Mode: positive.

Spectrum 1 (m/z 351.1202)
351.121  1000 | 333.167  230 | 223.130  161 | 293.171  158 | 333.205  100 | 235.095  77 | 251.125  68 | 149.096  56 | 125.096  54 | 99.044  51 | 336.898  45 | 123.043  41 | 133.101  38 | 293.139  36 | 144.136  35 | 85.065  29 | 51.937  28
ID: Tentative composition C19H20NaO5+. This ion alone may not settle the call. It comes off at 204 s.

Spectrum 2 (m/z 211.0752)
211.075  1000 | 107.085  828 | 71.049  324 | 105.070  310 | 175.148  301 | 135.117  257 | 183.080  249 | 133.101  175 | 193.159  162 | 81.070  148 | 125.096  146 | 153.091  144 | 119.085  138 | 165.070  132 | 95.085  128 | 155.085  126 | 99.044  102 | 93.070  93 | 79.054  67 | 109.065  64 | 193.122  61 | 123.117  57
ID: Composition C14H11O2+; not identified further. May be an in-source fragment. It comes off at 237 s.

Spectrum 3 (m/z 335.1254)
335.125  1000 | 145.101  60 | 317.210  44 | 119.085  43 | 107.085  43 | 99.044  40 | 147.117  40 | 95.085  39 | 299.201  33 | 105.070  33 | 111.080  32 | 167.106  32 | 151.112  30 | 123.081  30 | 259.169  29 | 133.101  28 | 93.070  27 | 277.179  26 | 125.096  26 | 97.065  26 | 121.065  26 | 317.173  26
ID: Likely formula C19H20O4 ([M+Na]+, ion C19H20NaO4+). This ion alone may not settle the call. (p = 0.80). It comes off at 268 s.
Fragment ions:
- 93.070 C7H9+
- 95.085 C7H11+
- 97.065 C6H9O+
- 99.044 C5H7O2+
- 105.070 C8H9+
- 107.085 C8H11+
- 111.080 C7H11O+
- 119.085 C9H11+
- 121.065 C8H9O+
- 123.081 C8H11O+
- 125.096 C8H13O+
- 133.101 C10H13+
- 145.101 C11H13+
- 147.117 C11H15+
- 151.112 C10H15O+
- 167.106 C10H15O2+
- 335.125 precursor

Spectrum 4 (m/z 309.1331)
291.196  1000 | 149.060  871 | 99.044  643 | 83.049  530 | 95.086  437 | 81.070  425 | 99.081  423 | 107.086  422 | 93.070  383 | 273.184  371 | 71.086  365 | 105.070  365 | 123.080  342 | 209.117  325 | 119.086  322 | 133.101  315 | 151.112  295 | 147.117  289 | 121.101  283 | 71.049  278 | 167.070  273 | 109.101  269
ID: Tentative composition C16H21O6+. (p = 0.55). It comes off at 275 s.
Fragment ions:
- 71.049 C4H7O+
- 71.086 C5H11+
- 81.070 C6H9+
- 83.049 C5H7O+
- 93.070 C7H9+
- 95.086 C7H11+
- 99.044 C5H7O2+
- 99.081 C6H11O+
- 105.070 C8H9+
- 107.086 C8H11+
- 109.101 C8H13+
- 119.086 C9H11+
- 121.101 C9H13+
- 123.080 C8H11O+
- 133.101 C10H13+
- 147.117 C11H15+
- 149.060 C9H9O2+
- 151.112 C10H15O+
- 167.070 C9H11O3+
- 209.117 C12H17O3+

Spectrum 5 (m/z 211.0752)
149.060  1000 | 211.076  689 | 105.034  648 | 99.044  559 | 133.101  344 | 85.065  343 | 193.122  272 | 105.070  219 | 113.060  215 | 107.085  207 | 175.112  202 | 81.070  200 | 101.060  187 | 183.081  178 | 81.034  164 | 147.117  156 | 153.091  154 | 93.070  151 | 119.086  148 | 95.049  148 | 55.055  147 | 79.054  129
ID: Composition C14H11O2+; not identified further. It comes off at 299 s.

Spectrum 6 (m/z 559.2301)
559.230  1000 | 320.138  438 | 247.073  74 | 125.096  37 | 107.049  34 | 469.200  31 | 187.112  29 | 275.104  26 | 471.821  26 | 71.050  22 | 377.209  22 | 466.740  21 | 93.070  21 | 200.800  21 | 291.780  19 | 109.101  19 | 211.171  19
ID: Likely formula C31H36O8 ([M+Na]+, ion C31H36NaO8+). This ion alone may not settle the call. (p = 0.86). It comes off at 313 s.
Fragment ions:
- 71.050 C4H7O+
- 93.070 C7H9+
- 107.049 C7H7O+
- 109.101 C8H13+
- 125.096 C8H13O+
- 187.112 C13H15O+
- 247.073 C15H12NaO2+
- 275.104 C17H16NaO2+
- 320.138 C19H21NaO3+•
- 377.209 C23H30NaO3+
- 559.230 precursor

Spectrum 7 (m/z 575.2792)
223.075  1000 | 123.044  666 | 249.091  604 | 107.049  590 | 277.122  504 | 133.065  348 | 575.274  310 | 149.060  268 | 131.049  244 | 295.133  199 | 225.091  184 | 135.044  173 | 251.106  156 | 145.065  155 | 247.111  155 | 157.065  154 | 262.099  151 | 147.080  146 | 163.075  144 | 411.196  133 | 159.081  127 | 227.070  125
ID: Formula candidates: C38H39O5+ 0.85; C26H43N2O12+ 0.10. Top candidate: [M+H]+ of C38H38O5. Under C38H39O5+: peaks explained: 411.196 C28H27O3+, 295.133 C19H19O3+, 277.122 C19H17O2+, 251.106 C17H15O2+, 249.091 C17H13O2+, 247.111 C18H15O+, 227.070 C14H11O3+, 225.091 C15H13O2+, 223.075 C15H11O2+, 163.075 C10H11O2+, 159.081 C11H11O+, 157.065 C11H9O+, 149.060 C9H9O2+, 147.080 C10H11O+, 145.065 C10H9O+, 135.044 C8H7O2+, 133.065 C9H9O+, 131.049 C9H7O+, 123.044 C7H7O2+, 107.049 C7H7O+. It comes off at 319 s.

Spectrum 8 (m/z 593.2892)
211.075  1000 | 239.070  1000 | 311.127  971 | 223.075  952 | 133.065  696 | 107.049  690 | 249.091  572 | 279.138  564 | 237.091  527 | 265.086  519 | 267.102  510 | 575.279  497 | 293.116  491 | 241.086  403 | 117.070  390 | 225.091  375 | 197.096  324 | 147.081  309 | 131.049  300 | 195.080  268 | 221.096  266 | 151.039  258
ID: Tentative composition C38H41O6+. (p = 0.56). It comes off at 342 s.
Fragment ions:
- 107.049 C7H7O+
- 117.070 C9H9+
- 131.049 C9H7O+
- 133.065 C9H9O+
- 147.081 C10H11O+
- 151.039 C8H7O3+
- 195.080 C14H11O+
- 197.096 C14H13O+
- 211.075 C14H11O2+
- 221.096 C16H13O+
- 223.075 C15H11O2+
- 225.091 C15H13O2+
- 237.091 C16H13O2+
- 239.070 C15H11O3+
- 241.086 C15H13O3+
- 249.091 C17H13O2+
- 265.086 C17H13O3+
- 267.102 C17H15O3+
- 279.138 C19H19O2+
- 293.116 C19H17O3+
- 311.127 C19H19O4+
- 575.279 C38H39O5+ (H2O lost)

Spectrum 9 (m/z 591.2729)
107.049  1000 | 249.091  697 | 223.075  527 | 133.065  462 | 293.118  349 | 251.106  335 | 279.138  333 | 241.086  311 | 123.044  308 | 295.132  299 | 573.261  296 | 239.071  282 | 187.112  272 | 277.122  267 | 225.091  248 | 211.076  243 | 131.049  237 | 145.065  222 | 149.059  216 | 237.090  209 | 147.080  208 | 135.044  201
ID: Formula candidates: C38H39O6+ 0.83. Under C38H39O6+: assigned ions: 295.132 C19H19O3+, 293.118 C19H17O3+, 279.138 C19H19O2+, 277.122 C19H17O2+, 251.106 C17H15O2+, 249.091 C17H13O2+, 241.086 C15H13O3+, 239.071 C15H11O3+, 237.090 C16H13O2+, 225.091 C15H13O2+, 223.075 C15H11O2+, 211.076 C14H11O2+, 187.112 C13H15O+, 149.059 C9H9O2+, 147.080 C10H11O+, 145.065 C10H9O+, 135.044 C8H7O2+, 133.065 C9H9O+, 131.049 C9H7O+, 123.044 C7H7O2+, 107.049 C7H7O+. It comes off at 348 s.

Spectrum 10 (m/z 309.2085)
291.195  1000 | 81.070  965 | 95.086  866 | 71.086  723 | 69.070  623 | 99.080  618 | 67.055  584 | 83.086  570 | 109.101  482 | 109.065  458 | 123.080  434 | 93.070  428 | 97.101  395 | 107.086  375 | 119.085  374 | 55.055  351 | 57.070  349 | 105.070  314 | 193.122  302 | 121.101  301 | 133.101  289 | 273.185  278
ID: Tentative composition C18H29O4+. (p = 0.79). It comes off at 349 s.
Fragment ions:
- 55.055 C4H7+
- 57.070 C4H9+
- 67.055 C5H7+
- 69.070 C5H9+
- 71.086 C5H11+
- 81.070 C6H9+
- 83.086 C6H11+
- 93.070 C7H9+
- 95.086 C7H11+
- 97.101 C7H13+
- 99.080 C6H11O+
- 105.070 C8H9+
- 107.086 C8H11+
- 109.065 C7H9O+
- 109.101 C8H13+
- 119.085 C9H11+
- 121.101 C9H13+
- 123.080 C8H11O+
- 133.101 C10H13+
- 193.122 C12H17O2+
- 273.185 C18H25O2+ (2 H2O lost)
- 291.195 C18H27O3+ (H2O lost)

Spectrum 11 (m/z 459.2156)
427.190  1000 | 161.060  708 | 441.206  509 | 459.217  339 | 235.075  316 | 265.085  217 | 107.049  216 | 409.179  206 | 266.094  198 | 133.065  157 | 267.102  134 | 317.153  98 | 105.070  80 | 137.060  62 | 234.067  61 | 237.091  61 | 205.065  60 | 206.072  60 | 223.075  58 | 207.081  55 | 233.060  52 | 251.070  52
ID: Losses from the precursor: H2O to 441.206, CH4O to 427.190. Formula candidates: C29H31O5+ 0.81; C21H35N2O7S+ 0.11. Under C29H31O5+: main product ions: 441.206 C29H29O4+, 427.190 C28H27O4+, 409.179 C28H25O3+, 317.153 C22H21O2+, 267.102 C17H15O3+, 265.085 C17H13O3+, 251.070 C16H11O3+, 237.091 C16H13O2+, 235.075 C16H11O2+, 233.060 C16H9O2+, 223.075 C15H11O2+, 207.081 C15H11O+, 205.065 C15H9O+, 161.060 C10H9O2+, 137.060 C8H9O2+, 133.065 C9H9O+, 107.049 C7H7O+, 105.070 C8H9+. It comes off at 354 s.

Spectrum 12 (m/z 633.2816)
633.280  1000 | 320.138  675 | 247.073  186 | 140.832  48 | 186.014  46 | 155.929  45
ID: Formula candidates: C38H42NaO7+ 0.12. It comes off at 365 s.

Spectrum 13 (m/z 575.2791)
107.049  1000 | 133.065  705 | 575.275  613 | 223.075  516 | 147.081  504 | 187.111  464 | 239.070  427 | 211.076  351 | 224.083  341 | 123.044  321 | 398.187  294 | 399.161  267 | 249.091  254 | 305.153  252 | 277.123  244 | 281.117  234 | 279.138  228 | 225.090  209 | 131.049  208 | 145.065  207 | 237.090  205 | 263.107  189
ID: Formula candidates: C38H39O5+ 0.83; C26H43N2O12+ 0.13. Under C38H39O5+: fragment formulas: 305.153 C21H21O2+, 281.117 C18H17O3+, 279.138 C19H19O2+, 277.123 C19H17O2+, 263.107 C18H15O2+, 249.091 C17H13O2+, 239.070 C15H11O3+, 237.090 C16H13O2+, 225.090 C15H13O2+, 223.075 C15H11O2+, 211.076 C14H11O2+, 187.111 C13H15O+, 147.081 C10H11O+, 145.065 C10H9O+, 133.065 C9H9O+, 131.049 C9H7O+, 123.044 C7H7O2+, 107.049 C7H7O+. It comes off at 365 s.

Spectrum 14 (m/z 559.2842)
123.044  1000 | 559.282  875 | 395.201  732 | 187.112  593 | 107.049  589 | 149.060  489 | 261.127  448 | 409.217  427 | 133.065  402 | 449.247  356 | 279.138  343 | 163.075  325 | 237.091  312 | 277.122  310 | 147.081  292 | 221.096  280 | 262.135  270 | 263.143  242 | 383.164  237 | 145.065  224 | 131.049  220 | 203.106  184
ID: Formula candidates: C38H39O4+ 0.77. Top candidate: [M+H]+ of C38H38O4. Under C38H39O4+: fragment formulas: 449.247 C32H33O2+, 409.217 C29H29O2+, 395.201 C28H27O2+, 383.164 C26H23O3+, 279.138 C19H19O2+, 277.122 C19H17O2+, 263.143 C19H19O+, 261.127 C19H17O+, 237.091 C16H13O2+, 221.096 C16H13O+, 203.106 C13H15O2+, 187.112 C13H15O+, 163.075 C10H11O2+, 149.060 C9H9O2+, 147.081 C10H11O+, 145.065 C10H9O+, 133.065 C9H9O+, 131.049 C9H7O+, 123.044 C7H7O2+, 107.049 C7H7O+. It comes off at 367 s.

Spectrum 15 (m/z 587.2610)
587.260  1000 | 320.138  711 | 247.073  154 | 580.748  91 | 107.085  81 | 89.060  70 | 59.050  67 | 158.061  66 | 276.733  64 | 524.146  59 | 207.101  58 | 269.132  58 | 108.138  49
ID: By mass alone: 107.085 C8H11+, 89.060 C4H9O2+, 59.050 C3H7O+. Formula candidates: C33H40NaO8+ 0.48. It comes off at 371 s.

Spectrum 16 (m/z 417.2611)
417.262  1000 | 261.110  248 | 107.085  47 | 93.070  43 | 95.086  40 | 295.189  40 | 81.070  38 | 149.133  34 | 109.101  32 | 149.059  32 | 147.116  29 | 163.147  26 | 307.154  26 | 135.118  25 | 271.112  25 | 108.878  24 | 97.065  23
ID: Tentative composition C23H38NaO5+. (p = 0.54). It comes off at 376 s.
Fragment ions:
- 81.070 C6H9+
- 93.070 C7H9+
- 95.086 C7H11+
- 97.065 C6H9O+
- 107.085 C8H11+
- 109.101 C8H13+
- 147.116 C11H15+
- 149.059 C9H9O2+
- 163.147 C12H19+
- 261.110 C13H18NaO4+
- 295.189 C15H28NaO4+
- 417.262 precursor

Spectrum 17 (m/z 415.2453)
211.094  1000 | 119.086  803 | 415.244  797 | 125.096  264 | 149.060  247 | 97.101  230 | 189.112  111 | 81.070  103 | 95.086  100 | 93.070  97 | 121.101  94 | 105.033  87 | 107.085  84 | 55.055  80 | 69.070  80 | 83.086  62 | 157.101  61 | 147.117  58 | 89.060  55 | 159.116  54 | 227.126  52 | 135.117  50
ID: Likely formula C23H36O5 ([M+Na]+, ion C23H36NaO5+). (p = 0.85). It comes off at 380 s.
Fragment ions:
- 55.055 C4H7+
- 69.070 C5H9+
- 81.070 C6H9+
- 83.086 C6H11+
- 93.070 C7H9+
- 95.086 C7H11+
- 97.101 C7H13+
- 105.033 C7H5O+
- 107.085 C8H11+
- 119.086 C9H11+
- 121.101 C9H13+
- 125.096 C8H13O+
- 135.117 C10H15+
- 147.117 C11H15+
- 149.060 C9H9O2+
- 157.101 C12H13+
- 159.116 C12H15+
- 189.112 C9H17O4+
- 211.094 C9H16NaO4+
- 227.126 C10H20NaO4+
- 415.244 precursor

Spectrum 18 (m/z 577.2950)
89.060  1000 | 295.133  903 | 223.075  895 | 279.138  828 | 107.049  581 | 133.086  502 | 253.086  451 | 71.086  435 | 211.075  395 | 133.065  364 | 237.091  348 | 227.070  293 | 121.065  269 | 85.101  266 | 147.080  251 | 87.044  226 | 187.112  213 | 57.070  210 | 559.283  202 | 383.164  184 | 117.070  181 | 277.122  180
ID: By mass alone: 133.086 C6H13O3+, 121.065 C8H9O+, 117.070 C9H9+, 107.049 C7H7O+, 89.060 C4H9O2+, 87.044 C4H7O2+, 85.101 C6H13+, 71.086 C5H11+, 57.070 C4H9+. It comes off at 392 s.

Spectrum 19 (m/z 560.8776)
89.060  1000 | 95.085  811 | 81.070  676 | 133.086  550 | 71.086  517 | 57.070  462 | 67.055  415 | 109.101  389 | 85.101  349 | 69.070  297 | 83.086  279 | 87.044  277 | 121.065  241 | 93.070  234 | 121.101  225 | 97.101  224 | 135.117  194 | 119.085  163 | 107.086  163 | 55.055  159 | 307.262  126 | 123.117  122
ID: By mass alone: 135.117 C10H15+, 133.086 C6H13O3+, 123.117 C9H15+, 121.101 C9H13+, 121.065 C8H9O+, 119.085 C9H11+, 109.101 C8H13+, 107.086 C8H11+, 97.101 C7H13+, 95.085 C7H11+, 93.070 C7H9+, 89.060 C4H9O2+, 87.044 C4H7O2+, 85.101 C6H13+, 83.086 C6H11+, 81.070 C6H9+, 71.086 C5H11+, 69.070 C5H9+, 67.055 C5H7+, 57.070 C4H9+, 55.055 C4H7+. It comes off at 403 s.

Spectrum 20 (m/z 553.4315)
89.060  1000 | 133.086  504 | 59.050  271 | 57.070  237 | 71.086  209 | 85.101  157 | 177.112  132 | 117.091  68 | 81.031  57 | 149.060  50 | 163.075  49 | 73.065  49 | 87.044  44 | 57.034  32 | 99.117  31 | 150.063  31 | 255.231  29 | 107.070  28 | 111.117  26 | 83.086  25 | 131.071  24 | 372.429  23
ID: Tentative composition C29H61O9+. Likely class: Organooxygen compounds. (p = 0.77). It comes off at 450 s.
Fragment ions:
- 57.070 C4H9+
- 59.050 C3H7O+
- 71.086 C5H11+
- 73.065 C4H9O+
- 85.101 C6H13+
- 87.044 C4H7O2+
- 89.060 C4H9O2+
- 117.091 C6H13O2+
- 133.086 C6H13O3+
- 149.060 C9H9O2+
- 163.075 C10H11O2+
- 177.112 C8H17O4+

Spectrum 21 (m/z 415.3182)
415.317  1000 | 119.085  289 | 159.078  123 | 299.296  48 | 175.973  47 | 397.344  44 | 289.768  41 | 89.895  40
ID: Tentative composition C25H44NaO3+. This ion alone may not settle the call. (p = 0.84). It comes off at 562 s.
Fragment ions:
- 119.085 C9H11+
- 159.078 C9H12NaO+
- 415.317 precursor

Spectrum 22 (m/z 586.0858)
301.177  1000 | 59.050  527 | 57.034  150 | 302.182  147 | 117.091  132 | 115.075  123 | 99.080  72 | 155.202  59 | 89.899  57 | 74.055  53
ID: By mass alone: 117.091 C6H13O2+, 115.075 C6H11O2+, 99.080 C6H11O+, 59.050 C3H7O+, 57.034 C3H5O+. It comes off at 593 s.

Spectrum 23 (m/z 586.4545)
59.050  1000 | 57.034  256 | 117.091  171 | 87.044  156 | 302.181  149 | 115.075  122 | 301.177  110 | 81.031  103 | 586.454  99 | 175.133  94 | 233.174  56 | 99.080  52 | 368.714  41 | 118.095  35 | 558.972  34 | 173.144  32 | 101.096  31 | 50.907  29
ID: Likely formula C29H60O10 ([M+NH4]+, ion C29H64NO10+). Likely class: Organooxygen compounds. (p = 0.81). It comes off at 594 s.
Fragment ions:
- 57.034 C3H5O+
- 59.050 C3H7O+
- 87.044 C4H7O2+
- 99.080 C6H11O+
- 115.075 C6H11O2+
- 117.091 C6H13O2+
- 175.133 C9H19O3+
- 586.454 precursor
Ranked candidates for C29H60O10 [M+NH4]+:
- CCOC(C)COC(C)COC(C)COC(C)COC(C)COC(C)COC(C)COC(C)COC(C)CO: 0.24
- CCOCC(C)OCC(C)OCC(C)OCC(C)OCC(C)OCC(C)OCC(C)OCC(C)OCC(C)O: 0.07
- none of these: 0.69

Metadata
Acquired on: Q Exactive
Run type: blank
Method: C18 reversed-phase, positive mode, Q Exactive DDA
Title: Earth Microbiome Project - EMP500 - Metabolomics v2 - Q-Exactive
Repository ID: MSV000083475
